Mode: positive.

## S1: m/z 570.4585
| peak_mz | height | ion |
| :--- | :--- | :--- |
| 57.070 | 21 | C4H9+ |
| 59.050 | 3 |  |
| 59.061 | 3 |  |
| 69.070 | 3 |  |
| 71.086 | 25 | C5H11+ |
| 73.065 | 4 | C4H9O+ |
| 81.070 | 6 | C6H9+ |
| 83.086 | 4 | C6H11+ |
| 85.101 | 17 | C6H13+ |
| 87.044 | 8 | C4H7O2+ |
| 89.060 | 100 | C4H9O2+ |
| 90.063 | 4 |  |
| 93.070 | 3 |  |
| 95.086 | 4 |  |
| 97.101 | 4 | C7H13+ |
| 99.044 | 3 |  |
| 101.071 | 4 |  |
| 109.101 | 3 |  |
| 111.117 | 3 |  |
| 117.091 | 4 |  |
| 125.096 | 3 |  |
| 133.086 | 58 | C6H13O3+ |
| 134.089 | 4 |  |
| 177.112 | 16 | C8H17O4+ |
| 221.139 | 3 |  |
| 371.229 | 7 | C16H35O9+ |
| 383.293 | 4 |  |
| 447.346 | 4 |  |
Call: Tentatively CCCCCCCCCCCCCOCCOCCOCCOCCOCCOCCOCCOCCO or a related isomer (C29H60O9, [M+NH4]+). Class: Organooxygen compounds. RT 4.9 min.
Ranked candidates for C29H60O9 [M+NH4]+: CCCCCCCCCCCCCOCCOCCOCCOCCOCCOCCOCCOCCO, p=53%; CC(C)CCCCCCCCCCOCCOCCOCCOCCOCCOCCOCCOCCO, p=5%; CCCCCCCCCCCC(C)OCCOCCOCCOCCOCCOCCOCCOCCO, p=4%; none of these, p=38%

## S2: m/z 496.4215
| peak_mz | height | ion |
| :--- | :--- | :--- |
| 57.070 | 30 | C4H9+ |
| 69.070 | 3 |  |
| 71.086 | 34 | C5H11+ |
| 73.065 | 4 |  |
| 83.086 | 3 |  |
| 85.101 | 24 | C6H13+ |
| 87.044 | 3 |  |
| 89.060 | 100 |  |
| 90.063 | 4 |  |
| 97.101 | 3 |  |
| 99.117 | 3 |  |
| 111.117 | 2 |  |
| 113.132 | 2 |  |
| 117.091 | 3 |  |
| 127.148 | 2 |  |
| 133.086 | 57 |  |
| 134.089 | 3 |  |
| 177.112 | 17 |  |
| 195.123 | 3 |  |
| 197.227 | 2 |  |
| 221.139 | 2 |  |
| 239.149 | 3 |  |
| 283.175 | 20 | C12H27O7+ |
| 284.179 | 3 |  |
| 285.278 | 2 |  |
| 447.346 | 2 |  |
| 479.394 | 12 | C26H55O7+ (loss of NH3) |
| 480.398 | 4 |  |
Call: Tentatively 3,6,9,12,15,18-Hexaoxadotriacontan-1-ol, CCCCCCCCCCCCCCOCCOCCOCCOCCOCCOCCO or a related isomer (C26H54O7, [M+NH4]+). Class: Organooxygen compounds. RT 5.0 min.
Ranked candidates for C26H54O7 [M+NH4]+: 3,6,9,12,15,18-Hexaoxadotriacontan-1-ol, CCCCCCCCCCCCCCOCCOCCOCCOCCOCCOCCO, p=58%; none of these, p=42%

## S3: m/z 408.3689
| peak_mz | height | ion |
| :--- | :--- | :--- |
| 57.070 | 37 | C4H9+ |
| 58.074 | 2 |  |
| 69.070 | 3 |  |
| 71.086 | 39 | C5H11+ |
| 72.089 | 2 |  |
| 73.065 | 2 |  |
| 81.070 | 2 |  |
| 83.086 | 3 |  |
| 85.101 | 26 | C6H13+ |
| 86.105 | 2 |  |
| 87.044 | 1 |  |
| 89.060 | 100 |  |
| 90.063 | 4 |  |
| 97.101 | 2 |  |
| 99.117 | 3 |  |
| 107.070 | 7 | C4H11O3+ |
| 111.117 | 2 |  |
| 113.132 | 2 |  |
| 127.148 | 1 |  |
| 133.086 | 45 |  |
| 134.089 | 3 |  |
| 151.097 | 7 | C6H15O4+ |
| 177.112 | 9 |  |
| 195.123 | 54 | C8H19O5+ |
| 196.126 | 5 |  |
| 285.279 | 1 |  |
| 391.342 | 30 | C22H47O5+ (loss of NH3) |
| 392.345 | 8 |  |
Call: Tentatively 2-[2-[2-(2-tetradecoxyethoxy)ethoxy]ethoxy]ethanol, CCCCCCCCCCCCCCOCCOCCOCCOCCO or a related isomer (C22H46O5, [M+NH4]+). Class: Organooxygen compounds. RT 5.0 min.
Ranked candidates for C22H46O5 [M+NH4]+: 2-[2-[2-(2-tetradecoxyethoxy)ethoxy]ethoxy]ethanol, CCCCCCCCCCCCCCOCCOCCOCCOCCO, p=69%; none of these, p=31%

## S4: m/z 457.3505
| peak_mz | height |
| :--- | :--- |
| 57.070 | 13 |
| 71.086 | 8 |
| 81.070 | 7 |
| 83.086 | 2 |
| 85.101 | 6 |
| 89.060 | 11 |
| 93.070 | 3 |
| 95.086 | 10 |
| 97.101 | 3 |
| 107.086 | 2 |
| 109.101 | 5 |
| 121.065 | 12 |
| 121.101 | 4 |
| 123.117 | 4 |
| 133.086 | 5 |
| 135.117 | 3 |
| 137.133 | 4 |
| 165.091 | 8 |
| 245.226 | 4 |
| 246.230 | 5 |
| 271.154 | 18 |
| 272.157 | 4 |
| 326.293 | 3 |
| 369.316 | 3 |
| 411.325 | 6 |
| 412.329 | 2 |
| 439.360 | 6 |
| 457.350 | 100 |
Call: Small ions: 137.133 C10H17+, 135.117 C10H15+, 123.117 C9H15+, 121.101 C9H13+, 109.101 C8H13+, 107.086 C8H11+, 97.101 C7H13+, 95.086 C7H11+, 93.070 C7H9+, 89.060 C4H9O2+, 85.101 C6H13+, 83.086 C6H11+, 81.070 C6H9+, 71.086 C5H11+, 57.070 C4H9+. Candidate ion formulas, none certain: C26H49O6+ 0.23. RT 5.0 min.

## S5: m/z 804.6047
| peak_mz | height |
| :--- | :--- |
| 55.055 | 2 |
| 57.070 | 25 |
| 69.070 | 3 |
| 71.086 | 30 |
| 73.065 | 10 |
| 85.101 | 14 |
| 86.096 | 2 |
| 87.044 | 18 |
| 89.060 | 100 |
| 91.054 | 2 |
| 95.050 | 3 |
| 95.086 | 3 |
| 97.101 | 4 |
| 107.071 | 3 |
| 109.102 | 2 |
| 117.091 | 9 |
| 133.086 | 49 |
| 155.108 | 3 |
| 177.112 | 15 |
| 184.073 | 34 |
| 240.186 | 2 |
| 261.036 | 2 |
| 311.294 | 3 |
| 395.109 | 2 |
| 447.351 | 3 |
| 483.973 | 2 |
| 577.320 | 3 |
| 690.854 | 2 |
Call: Small ions: 89.060 C4H9O2+, 87.044 C4H7O2+, 85.101 C6H13+, 71.086 C5H11+, 57.070 C4H9+. RT 5.0 min.

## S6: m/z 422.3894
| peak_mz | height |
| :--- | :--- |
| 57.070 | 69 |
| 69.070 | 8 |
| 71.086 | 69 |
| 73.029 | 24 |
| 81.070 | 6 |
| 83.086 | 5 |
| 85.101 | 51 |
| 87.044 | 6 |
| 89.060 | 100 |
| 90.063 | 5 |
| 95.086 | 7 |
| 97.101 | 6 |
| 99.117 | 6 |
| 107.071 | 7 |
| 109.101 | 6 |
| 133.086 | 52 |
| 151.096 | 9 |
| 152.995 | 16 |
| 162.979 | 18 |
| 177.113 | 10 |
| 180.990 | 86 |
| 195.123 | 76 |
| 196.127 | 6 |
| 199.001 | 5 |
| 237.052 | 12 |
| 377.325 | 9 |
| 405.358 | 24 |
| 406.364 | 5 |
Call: Small ions: 109.101 C8H13+, 107.071 C4H11O3+, 99.117 C7H15+, 97.101 C7H13+, 95.086 C7H11+, 89.060 C4H9O2+, 87.044 C4H7O2+, 85.101 C6H13+, 83.086 C6H11+, 81.070 C6H9+, 73.029 C3H5O2+, 71.086 C5H11+, 69.070 C5H9+, 57.070 C4H9+. RT 5.0 min.

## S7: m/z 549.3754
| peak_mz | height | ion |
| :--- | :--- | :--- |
| 57.070 | 7 | C4H9+ |
| 59.050 | 21 | C3H7O+ |
| 69.070 | 2 | C5H9+ |
| 71.086 | 9 | C5H11+ |
| 81.070 | 2 | C6H9+ |
| 83.086 | 5 | C6H11+ |
| 85.101 | 6 | C6H13+ |
| 87.044 | 5 | C4H7O2+ |
| 89.060 | 12 |  |
| 93.070 | 2 | C7H9+ |
| 95.086 | 6 | C7H11+ |
| 97.065 | 2 | C6H9O+ |
| 101.060 | 6 | C5H9O2+ |
| 107.086 | 2 | C8H11+ |
| 109.101 | 2 | C8H13+ |
| 115.076 | 7 | C6H11O2+ |
| 117.091 | 5 | C6H13O2+ |
| 119.086 | 19 | C9H11+ |
| 120.089 | 2 |  |
| 124.087 | 11 |  |
| 133.065 | 3 | C9H9O+ |
| 133.086 | 8 |  |
| 139.075 | 2 | C8H11O2+ |
| 163.077 | 2 | C10H11O2+ |
| 177.113 | 2 |  |
| 201.113 | 12 | C10H17O4+ |
| 289.048 | 5 |  |
| 549.377 | 100 | precursor |
Call: Ion C30H54NaO7+, likely [M+Na]+ of C30H54O7; structure open. Another ion of the same compound would help confirm this. RT 5.1 min.

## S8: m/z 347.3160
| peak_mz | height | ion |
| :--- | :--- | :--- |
| 57.070 | 31 | C4H9+ |
| 69.070 | 2 |  |
| 71.086 | 33 | C5H11+ |
| 73.029 | 6 | C3H5O2+ |
| 81.070 | 1 |  |
| 83.086 | 2 |  |
| 85.101 | 21 | C6H13+ |
| 87.044 | 10 | C4H7O2+ |
| 89.060 | 100 |  |
| 90.063 | 4 |  |
| 90.977 | 2 |  |
| 95.086 | 1 |  |
| 97.101 | 1 |  |
| 99.117 | 1 |  |
| 107.070 | 6 | C4H11O3+ |
| 113.133 | 2 |  |
| 131.070 | 7 | C6H11O3+ |
| 133.086 | 13 |  |
| 149.059 | 2 |  |
| 149.081 | 1 |  |
| 151.097 | 47 | C6H15O4+ |
| 152.100 | 2 |  |
| 220.053 | 1 |  |
Call: [M+H]+ of C20H42O4; probably 2-[2-(2-tetradecoxyethoxy)ethoxy]ethanol, CCCCCCCCCCCCCCOCCOCCOCCO or a near isomer. Class: Organooxygen compounds. RT 5.1 min.
Ranked candidates for C20H42O4 [M+H]+: 2-[2-(2-tetradecoxyethoxy)ethoxy]ethanol, CCCCCCCCCCCCCCOCCOCCOCCO, p=71%; none of these, p=29%

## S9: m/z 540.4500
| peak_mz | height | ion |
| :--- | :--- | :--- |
| 57.070 | 25 | C4H9+ |
| 59.050 | 11 | C3H7O+ |
| 69.070 | 4 |  |
| 71.086 | 27 | C5H11+ |
| 73.029 | 2 |  |
| 73.065 | 7 | C4H9O+ |
| 83.086 | 5 | C6H11+ |
| 85.101 | 18 | C6H13+ |
| 87.044 | 6 | C4H7O2+ |
| 89.060 | 100 |  |
| 90.063 | 4 |  |
| 97.101 | 5 | C7H13+ |
| 99.117 | 3 |  |
| 101.060 | 32 | C5H9O2+ |
| 103.075 | 3 |  |
| 111.117 | 2 |  |
| 117.091 | 8 | C6H13O2+ |
| 133.086 | 52 |  |
| 134.089 | 3 |  |
| 177.112 | 16 |  |
| 221.138 | 3 |  |
| 283.175 | 2 |  |
| 285.278 | 5 | C18H37O2+ |
| 327.201 | 7 | C14H31O8+ |
| 329.305 | 3 |  |
| 447.347 | 3 |  |
| 523.421 | 5 | C28H59O8+ (loss of NH3) |
| 524.424 | 3 |  |
Call: Tentatively CCCCCCCCCCCCCCOCCOCCOCCOCCOCCOCCOCCO or a related isomer (C28H58O8, [M+NH4]+). Class: Organooxygen compounds. This scan alone may not settle the call. RT 5.1 min.
Ranked candidates for C28H58O8 [M+NH4]+: CCCCCCCCCCCCCCOCCOCCOCCOCCOCCOCCOCCO, p=23%; CCCCCCCCCCCCOCC(C)OCC(C)OCCOCCOCCOCCOCCO, p=14%; CCCCCCCCCCCCCOCC(C)OCCOCCOCCOCCOCCOCCO, p=8%; none of these, p=55%

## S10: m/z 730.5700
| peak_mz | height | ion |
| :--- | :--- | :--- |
| 55.055 | 2 |  |
| 57.034 | 2 |  |
| 57.070 | 23 | C4H9+ |
| 59.050 | 11 | C3H7O+ |
| 69.070 | 5 | C5H9+ |
| 71.086 | 26 | C5H11+ |
| 73.029 | 4 | C3H5O2+ |
| 73.065 | 9 | C4H9O+ |
| 81.070 | 4 |  |
| 83.086 | 6 | C6H11+ |
| 85.101 | 20 | C6H13+ |
| 87.044 | 14 | C4H7O2+ |
| 89.060 | 100 | C4H9O2+ |
| 90.063 | 3 |  |
| 95.085 | 4 |  |
| 97.101 | 5 | C7H13+ |
| 107.086 | 2 |  |
| 109.102 | 2 |  |
| 111.117 | 4 | C8H15+ |
| 117.091 | 10 | C6H13O2+ |
| 131.070 | 3 |  |
| 133.086 | 50 | C6H13O3+ |
| 134.090 | 2 |  |
| 177.112 | 14 | C8H17O4+ |
| 184.074 | 4 |  |
| 299.292 | 2 |  |
| 343.319 | 2 |  |
| 447.347 | 5 |  |
Call: Tentatively CCCCCCCCCCCCCCCOCCOCCOCCOCCOCCOCCOCCOCCOCCOCCOCCO or a related isomer (C37H76O12, [M+NH4]+). RT 5.2 min.
Ranked candidates for C37H76O12 [M+NH4]+: CCCCCCCCCCCCCCCOCCOCCOCCOCCOCCOCCOCCOCCOCCOCCOCCO, p=51%; none of these, p=49%

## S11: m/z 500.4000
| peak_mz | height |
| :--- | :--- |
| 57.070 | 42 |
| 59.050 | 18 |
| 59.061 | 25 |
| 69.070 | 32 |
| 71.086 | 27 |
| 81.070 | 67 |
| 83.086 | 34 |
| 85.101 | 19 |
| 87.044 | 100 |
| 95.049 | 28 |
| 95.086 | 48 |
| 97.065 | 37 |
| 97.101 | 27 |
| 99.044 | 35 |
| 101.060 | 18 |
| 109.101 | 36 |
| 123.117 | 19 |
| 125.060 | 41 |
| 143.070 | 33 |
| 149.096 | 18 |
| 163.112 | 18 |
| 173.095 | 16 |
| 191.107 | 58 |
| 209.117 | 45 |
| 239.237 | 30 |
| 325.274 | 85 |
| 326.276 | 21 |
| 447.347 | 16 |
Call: Small ions: 123.117 C9H15+, 109.101 C8H13+, 97.101 C7H13+, 95.086 C7H11+, 87.044 C4H7O2+, 85.101 C6H13+, 83.086 C6H11+, 81.070 C6H9+, 71.086 C5H11+, 69.070 C5H9+, 59.061 C2H7N2+, 59.050 C3H7O+, 57.070 C4H9+. RT 5.3 min.

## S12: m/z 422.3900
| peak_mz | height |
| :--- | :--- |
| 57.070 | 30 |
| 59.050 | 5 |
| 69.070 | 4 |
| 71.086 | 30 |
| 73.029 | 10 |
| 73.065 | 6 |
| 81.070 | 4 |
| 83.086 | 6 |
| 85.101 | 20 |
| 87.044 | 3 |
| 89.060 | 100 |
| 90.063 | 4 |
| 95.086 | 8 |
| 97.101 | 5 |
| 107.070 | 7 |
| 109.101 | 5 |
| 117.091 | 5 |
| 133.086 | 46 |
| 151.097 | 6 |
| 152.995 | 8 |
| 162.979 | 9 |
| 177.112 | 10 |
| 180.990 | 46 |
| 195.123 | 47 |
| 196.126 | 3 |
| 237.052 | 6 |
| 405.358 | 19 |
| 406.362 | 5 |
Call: Small ions: 107.070 C4H11O3+, 97.101 C7H13+, 95.086 C7H11+, 89.060 C4H9O2+, 85.101 C6H13+, 83.086 C6H11+, 73.029 C3H5O2+, 71.086 C5H11+, 57.070 C4H9+. RT 5.4 min.

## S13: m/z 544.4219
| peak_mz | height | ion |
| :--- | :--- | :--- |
| 57.034 | 9 | C3H5O+ |
| 57.070 | 21 | C4H9+ |
| 67.055 | 15 | C5H7+ |
| 71.086 | 26 | C5H11+ |
| 81.070 | 37 | C6H9+ |
| 83.086 | 24 | C6H11+ |
| 87.044 | 17 | C4H7O2+ |
| 93.070 | 17 | C7H9+ |
| 95.049 | 32 | C6H7O+ |
| 95.086 | 29 | C7H11+ |
| 97.101 | 42 | C7H13+ |
| 99.044 | 17 | C5H7O2+ |
| 99.080 | 8 | C6H11O+ |
| 107.085 | 20 | C8H11+ |
| 109.101 | 18 | C8H13+ |
| 123.081 | 13 | C8H11O+ |
| 125.096 | 54 | C8H13O+ |
| 165.091 | 19 | C10H13O2+ |
| 183.102 | 52 | C10H15O3+ |
| 189.112 | 39 | C9H17O4+ |
| 207.102 | 41 | C12H15O3+ |
| 225.112 | 16 | C12H17O4+ |
| 227.128 | 100 | C12H19O4+ |
| 245.138 | 40 | C12H21O5+ |
| 339.291 | 33 | C21H39O3+ |
| 447.351 | 14 |  |
| 509.385 | 39 | C30H53O6+ (loss of H2O + NH3) |
| 510.387 | 23 |  |
Call: Best ion formula, uncertain: C30H58NO7+. RT 5.4 min.

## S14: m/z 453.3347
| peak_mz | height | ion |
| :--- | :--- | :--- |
| 57.070 | 24 | C4H9+ |
| 67.055 | 6 | C5H7+ |
| 69.070 | 11 | C5H9+ |
| 71.086 | 15 | C5H11+ |
| 73.029 | 4 | C3H5O2+ |
| 81.070 | 17 | C6H9+ |
| 83.086 | 14 | C6H11+ |
| 85.101 | 13 | C6H13+ |
| 89.060 | 23 |  |
| 93.070 | 13 | C7H9+ |
| 95.086 | 18 | C7H11+ |
| 97.101 | 5 | C7H13+ |
| 105.033 | 4 | C7H5O+ |
| 105.070 | 4 | C8H9+ |
| 107.085 | 11 | C8H11+ |
| 109.065 | 6 | C7H9O+ |
| 109.101 | 14 | C8H13+ |
| 121.101 | 13 | C9H13+ |
| 123.117 | 4 | C9H15+ |
| 133.086 | 14 |  |
| 135.117 | 5 | C10H15+ |
| 137.132 | 6 | C10H17+ |
| 149.060 | 100 | C9H9O2+ |
| 151.111 | 4 | C10H15O+ |
| 179.107 | 12 | C11H15O2+ |
| 435.327 | 10 | C30H43O2+ (loss of H2O) |
| 435.385 | 5 |  |
| 453.336 | 100 | precursor |
Call: Ion formula C30H45O3+; adduct and structure open. This scan alone may not settle the call. RT 5.5 min.

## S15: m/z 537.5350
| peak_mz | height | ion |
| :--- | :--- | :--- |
| 57.070 | 2 |  |
| 71.086 | 2 |  |
| 81.070 | 1 |  |
| 85.101 | 1 |  |
| 89.060 | 1 |  |
| 143.107 | 6 | C8H15O2+ |
| 254.247 | 1 |  |
| 281.295 | 32 | C18H37N2+ |
| 282.278 | 100 | C18H36NO+ |
| 283.282 | 18 |  |
| 299.305 | 26 | C18H39N2O+ |
| 300.308 | 4 |  |
| 310.308 | 1 |  |
| 497.278 | 5 |  |
| 537.535 | 5 | precursor |
Call: Tentatively N-[2-(hexadecanoylamino)ethyl]hexadecanamide, CCCCCCCCCCCCCCCC(=O)NCCNC(=O)CCCCCCCCCCCCCCC or a related isomer (C34H68N2O2, [M+H]+). Class: Fatty Acyls. RT 5.6 min.
Ranked candidates for C34H68N2O2 [M+H]+: N-[2-(hexadecanoylamino)ethyl]hexadecanamide, CCCCCCCCCCCCCCCC(=O)NCCNC(=O)CCCCCCCCCCCCCCC, p=68%; none of these, p=32%

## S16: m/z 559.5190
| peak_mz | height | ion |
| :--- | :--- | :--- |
| 57.070 | 9 | C4H9+ |
| 59.050 | 3 | C3H7O+ |
| 69.070 | 3 | C5H9+ |
| 71.086 | 14 | C5H11+ |
| 81.070 | 8 | C6H9+ |
| 83.086 | 3 | C6H11+ |
| 85.065 | 2 | C5H9O+ |
| 85.101 | 9 | C6H13+ |
| 87.044 | 4 | C4H7O2+ |
| 89.060 | 18 |  |
| 93.070 | 3 | C7H9+ |
| 95.049 | 4 | C6H7O+ |
| 95.086 | 6 | C7H11+ |
| 97.065 | 4 | C6H9O+ |
| 97.101 | 3 | C7H13+ |
| 99.044 | 5 | C5H7O2+ |
| 107.085 | 2 | C8H11+ |
| 109.101 | 6 | C8H13+ |
| 125.060 | 3 | C7H9O2+ |
| 133.086 | 9 |  |
| 135.080 | 2 | C9H11O+ |
| 143.070 | 2 |  |
| 149.096 | 3 | C10H13O+ |
| 165.091 | 3 | C10H13O2+ |
| 167.106 | 3 | C10H15O2+ |
| 195.101 | 4 |  |
| 447.346 | 3 |  |
| 559.518 | 100 | precursor |
Call: Best ion formula, uncertain: C34H68N2NaO2+. Another ion of the same compound would help confirm this. RT 5.6 min.

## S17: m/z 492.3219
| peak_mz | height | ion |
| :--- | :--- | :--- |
| 57.070 | 18 | C4H9+ |
| 71.086 | 4 | C5H11+ |
| 81.070 | 5 | C6H9+ |
| 85.101 | 2 |  |
| 89.060 | 2 |  |
| 99.080 | 3 |  |
| 143.107 | 50 |  |
| 144.110 | 5 |  |
| 189.091 | 15 |  |
| 209.117 | 2 |  |
| 234.117 | 2 |  |
| 235.131 | 17 |  |
| 236.134 | 4 |  |
| 251.047 | 42 | C12H12O4P+ |
| 251.072 | 2 |  |
| 252.050 | 4 |  |
| 307.109 | 58 | C16H20O4P+ |
| 308.112 | 10 |  |
| 361.194 | 2 |  |
| 362.197 | 9 |  |
| 363.172 | 100 | C20H28O4P+ |
| 364.175 | 22 |  |
| 418.257 | 4 |  |
| 419.234 | 43 | C24H36O4P+ (loss of C4H11N) |
| 420.238 | 12 |  |
| 452.483 | 2 |  |
| 475.298 | 15 | C28H44O4P+ (loss of NH3) |
| 476.300 | 5 |  |
Call: Best ion formula, uncertain: C28H47NO4P+. RT 5.7 min.
Ranked candidates for C28H43O4P [M+NH4]+: bis(2,4-ditert-butylphenyl) hydrogen phosphate, CC(C)(C)c1ccc(OP(=O)(O)Oc2ccc(C(C)(C)C)cc2C(C)(C)C)c(C(C)(C)C)c1, p=34%; none of these, p=66%

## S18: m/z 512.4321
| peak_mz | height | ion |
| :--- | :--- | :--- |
| 57.070 | 30 | C4H9+ |
| 69.070 | 12 | C5H9+ |
| 71.086 | 15 | C5H11+ |
| 73.029 | 11 | C3H5O2+ |
| 81.070 | 51 | C6H9+ |
| 83.050 | 10 | C5H7O+ |
| 85.065 | 13 | C5H9O+ |
| 89.060 | 32 |  |
| 95.049 | 13 | C6H7O+ |
| 95.086 | 29 | C7H11+ |
| 97.065 | 14 | C6H9O+ |
| 99.044 | 100 | C5H7O2+ |
| 101.060 | 27 | C5H9O2+ |
| 109.065 | 12 | C7H9O+ |
| 109.102 | 11 | C8H13+ |
| 113.060 | 10 | C6H9O2+ |
| 121.101 | 10 | C9H13+ |
| 133.101 | 11 | C10H13+ |
| 139.075 | 12 | C8H11O2+ |
| 151.075 | 25 | C9H11O2+ |
| 175.076 | 32 | C11H11O2+ |
| 175.112 | 11 | C12H15O+ |
| 193.086 | 48 | C11H13O3+ |
| 193.122 | 12 | C12H17O2+ |
| 194.127 | 10 |  |
| 195.138 | 23 | C12H19O2+ |
| 211.097 | 22 | C11H15O4+ |
| 211.132 | 29 | C12H19O3+ |
Call: Ion C30H58NO5+, likely [M+NH4]+ of C30H54O5; structure open. This scan alone may not settle the call. RT 5.7 min.

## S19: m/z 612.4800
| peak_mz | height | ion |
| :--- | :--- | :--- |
| 57.034 | 40 | C3H5O+ |
| 57.070 | 11 | C4H9+ |
| 59.050 | 35 | C3H7O+ |
| 81.070 | 21 | C6H9+ |
| 93.070 | 24 | C7H9+ |
| 95.086 | 17 | C7H11+ |
| 97.065 | 11 | C6H9O+ |
| 99.044 | 13 | C5H7O2+ |
| 107.085 | 16 | C8H11+ |
| 109.065 | 10 | C7H9O+ |
| 109.101 | 10 | C8H13+ |
| 111.080 | 27 | C7H11O+ |
| 121.101 | 13 | C9H13+ |
| 123.080 | 10 | C8H11O+ |
| 125.096 | 10 | C8H13O+ |
| 135.080 | 15 | C9H11O+ |
| 149.096 | 22 | C10H13O+ |
| 153.091 | 100 | C9H13O2+ |
| 157.123 | 14 | C9H17O2+ |
| 165.092 | 13 | C10H13O2+ |
| 167.107 | 14 | C10H15O2+ |
| 183.102 | 20 | C10H15O3+ |
| 195.102 | 11 | C11H15O3+ |
| 257.153 | 9 | C17H21O2+ |
| 275.164 | 14 | C17H23O3+ |
| 293.173 | 24 | C17H25O4+ |
| 437.362 | 15 | C27H49O4+ |
| 447.350 | 9 |  |
Call: Ion C35H66NO7+, likely [M+NH4]+ of C35H62O7; structure open. This scan alone may not settle the call. RT 5.8 min.

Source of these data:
Source: Homo sapiens
Acquired on: Q Exactive
Sample: method: C18 reverse phase, positive ESI, Q Exactive; time: day 5; extract: ethanol-water (9:1); material: oral cavity swab
Keywords: SEED, untargeted metabolomics, fecal
MassIVE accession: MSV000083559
